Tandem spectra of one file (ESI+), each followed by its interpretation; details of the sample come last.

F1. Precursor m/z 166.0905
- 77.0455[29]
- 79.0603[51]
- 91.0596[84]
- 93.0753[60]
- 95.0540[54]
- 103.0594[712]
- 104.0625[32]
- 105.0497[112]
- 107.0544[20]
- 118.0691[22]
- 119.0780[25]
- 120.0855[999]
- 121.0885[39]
Mass differences fit CH2O2 to 120.0855. Ranked ion formulas (unconfirmed): C6H16NO2S+ (56% of fragment height). Top candidate: [M+H]+ of C6H15NO2S. Under C6H16NO2S+: fragments: 120.0855 C5H14NS+, 103.0594 C5H11S+. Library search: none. It comes off at 0.5 min.

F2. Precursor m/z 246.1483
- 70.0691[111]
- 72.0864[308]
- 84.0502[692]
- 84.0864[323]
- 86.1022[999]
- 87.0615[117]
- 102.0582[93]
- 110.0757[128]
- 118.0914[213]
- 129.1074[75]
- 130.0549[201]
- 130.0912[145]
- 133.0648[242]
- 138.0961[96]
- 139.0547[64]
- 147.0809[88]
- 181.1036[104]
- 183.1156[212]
Tentative composition C10H20N3O4+. The call may need more than this one scan. Some main peaks are unassigned, so the spectrum may be mixed. It comes off at 0.5 min.

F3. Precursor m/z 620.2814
- 86.1021[237]
- 102.0604[257]
- 148.0654[537]
- 187.1489[337] C14H19+
- 197.1331[702] C15H17+
- 203.1074[274] C13H15O2+
- 213.0915[277] C14H13O2+
- 215.1438[430] C15H19O+
- 231.1016[649] C14H15O3+
- 241.0863[580] C15H13O3+
- 259.0966[999]
- 277.1069[320]
- 326.1753[511] C20H24NO3+
- 360.1438[212] C14H22N3O8+
- 388.1393[207] C15H22N3O9+
- 406.1490[218] C15H24N3O10+
- 540.0102[307]
- 620.2808[250] precursor
C25H42N5O13+; most likely C25H41N5O13 as [M+H]+. No structure assigned. Likely class: Polypeptides. This scan alone may not settle the call. It comes off at 1.1 min.

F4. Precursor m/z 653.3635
- 129.1071[947]
- 147.0816[95] C10H11O+
- 169.1386[287]
- 189.1294[87] C13H17O+
- 197.1333[268] C15H17+
- 215.1400[83] C10H19N2O3+
- 240.1345[97] C11H18N3O3+
- 286.1808[509]
- 287.1841[99]
- 325.2239[81]
- 351.1703[119]
- 368.1950[234]
- 414.2754[143]
- 465.2501[162]
- 536.3231[149] C25H42N7O6+
- 564.3169[225] C26H42N7O7+ (C3H7NO2 lost)
- 565.3185[117]
- 653.3664[999] precursor
C29H49N8O9+; most likely C29H48N8O9 as [M+H]+. No structure assigned. It comes off at 1.6 min.
Possible structures for C29H48N8O9 [M+H]+ (probability): CC(NC(=O)C(NC(=O)C1CCCN1C(=O)C(CCCCN)NC(=O)C(CCC(N)=O)NC(=O)C1CCC(=O)N1)C(C)C)C(=O)O (in silico), p=0.14; something else, p=0.86

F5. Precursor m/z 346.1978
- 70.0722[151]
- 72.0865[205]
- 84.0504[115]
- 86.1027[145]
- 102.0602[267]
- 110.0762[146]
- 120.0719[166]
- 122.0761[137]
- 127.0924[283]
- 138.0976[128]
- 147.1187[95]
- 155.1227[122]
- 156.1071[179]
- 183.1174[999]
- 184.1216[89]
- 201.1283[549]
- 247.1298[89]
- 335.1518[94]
Tentative composition C15H28N3O6+. Some main peaks are unassigned, so the spectrum may be mixed. It comes off at 1.7 min.

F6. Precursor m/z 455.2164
- 70.0725[269]
- 84.0499[123]
- 102.0594[217]
- 148.0675[161]
- 167.0856[121] C13H11+
- 169.1433[111] C8H17N4+
- 180.0811[561] C13H10N+
- 201.1291[143] C14H17O+
- 213.0926[214] C14H13O2+
- 215.1433[999] C15H19O+
- 216.1469[170]
- 227.0814[143] C13H11N2O2+
- 229.1237[132] C15H17O2+
- 230.1186[394] C14H16NO2+
- 241.0881[119] C15H13O3+
- 249.0679[212]
- 324.1196[141] C14H18N3O6+
- 436.2350[106]
Tentative composition C20H31N4O8+. The call may need more than this one scan. It comes off at 1.9 min.

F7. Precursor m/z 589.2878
- 70.0721[85]
- 187.1121[999] C13H15O+
- 188.1139[115]
- 200.0611[80]
- 203.0709[82] C12H11O3+
- 215.1428[70] C15H19O+
- 244.1348[191] C15H18NO2+
- 257.1181[71]
- 268.0978[75] C16H14NO3+
- 276.1239[111]
- 286.1081[491]
- 287.1118[90]
- 304.1176[259]
- 357.1788[134]
- 375.1922[185] C20H27N2O5+
- 385.1772[203] C21H25N2O5+
- 403.1840[114]
- 589.2863[99] precursor
Tentative composition C24H41N6O11+. It comes off at 2.2 min.

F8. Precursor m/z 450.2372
- 130.0552[75]
- 138.0571[62]
- 148.0661[49]
- 201.1257[74]
- 215.1456[70] C15H19O+
- 225.1257[132]
- 244.1341[68] C15H18NO2+
- 266.1189[58] C17H16NO2+
- 304.1707[54] C12H27NNaO6+
- 322.1776[336]
- 323.1521[52]
- 323.1824[116]
- 405.2139[371] C18H30N4NaO5+ (CH3NO lost)
- 406.2199[86]
- 408.2429[68]
- 433.2137[135]
- 436.2346[52]
- 450.2367[999] precursor
C19H33N5NaO6+; most likely C19H33N5O6 as [M+Na]+. No structure assigned. Likely class: Polypeptides. It comes off at 2.3 min.

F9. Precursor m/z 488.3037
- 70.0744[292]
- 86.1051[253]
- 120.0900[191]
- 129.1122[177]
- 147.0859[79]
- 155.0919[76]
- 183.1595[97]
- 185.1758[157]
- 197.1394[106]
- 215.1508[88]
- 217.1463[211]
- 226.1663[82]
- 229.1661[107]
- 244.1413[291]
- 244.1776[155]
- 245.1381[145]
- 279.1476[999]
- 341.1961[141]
No formula scored well. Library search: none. It comes off at 3.0 min.

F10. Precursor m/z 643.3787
- 70.0720[310]
- 120.0848[228]
- 127.0905[223]
- 136.0798[210]
- 155.0860[517] C12H11+
- 178.1378[184]
- 183.1528[999]
- 211.1477[577] C16H19+
- 227.1048[199]
- 229.1578[873] C16H21O+
- 244.1316[248]
- 245.1230[340]
- 284.1362[193] C11H18N5O4+
- 319.2168[227] C22H27N2+
- 342.1844[192]
- 342.2400[614]
- 351.2028[302]
- 583.3248[313] C30H43N6O6+ (C3H8O lost)
Tentative composition C33H51N6O7+. The call may need more than this one scan. It comes off at 3.8 min.

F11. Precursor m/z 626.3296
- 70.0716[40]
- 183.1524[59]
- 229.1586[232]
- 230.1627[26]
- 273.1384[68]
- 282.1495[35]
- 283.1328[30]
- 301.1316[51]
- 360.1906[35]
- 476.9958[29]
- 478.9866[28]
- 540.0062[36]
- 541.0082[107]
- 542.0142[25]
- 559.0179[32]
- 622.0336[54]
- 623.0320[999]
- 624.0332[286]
C31H44N7O7+; most likely C31H43N7O7 as [M+H]+. No structure assigned. Some main peaks are unassigned, so the spectrum may be mixed. It comes off at 4.4 min.

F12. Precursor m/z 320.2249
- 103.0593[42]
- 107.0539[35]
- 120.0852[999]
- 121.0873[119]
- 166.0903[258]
Tentative composition C19H30NO3+. This scan alone may not settle the call. Some main peaks are unassigned, so the spectrum may be mixed. It comes off at 5.7 min.

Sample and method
Sample origin: Staphylococcus aureus
Instrument: maXis
Preparation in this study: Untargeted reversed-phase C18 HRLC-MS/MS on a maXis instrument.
This injection: medium: RPMI; method: RP-C18 untargeted LC-MS/MS, maXis
Data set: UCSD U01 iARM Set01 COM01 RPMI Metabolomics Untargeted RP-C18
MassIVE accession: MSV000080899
